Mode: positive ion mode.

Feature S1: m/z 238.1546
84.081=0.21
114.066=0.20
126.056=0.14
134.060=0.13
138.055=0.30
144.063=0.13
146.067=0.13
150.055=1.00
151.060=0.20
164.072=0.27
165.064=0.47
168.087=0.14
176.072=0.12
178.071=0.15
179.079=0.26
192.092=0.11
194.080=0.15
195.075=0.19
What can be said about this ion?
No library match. No formula scored well. Fragments with one fitting formula: 138.055 C7H8NO2+, 84.081 C5H10N+. Often a marker: 84.081 (lysine or pipecolate immonium); isomers are possible. Eluted at 0.3 min.

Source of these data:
Species: Mus musculus
Mass spectrometer: maXis
Sample: material: feces; health: healthy; method: C18 reverse phase, positive ESI, Bruker maXis Impact; sex: male; time: day 10; extract: 50% methanol; treatment: Salmonella infection
Data set: SEED - Mouse Fecal Samples
Keywords: mouse, fecal, CMI, SEED
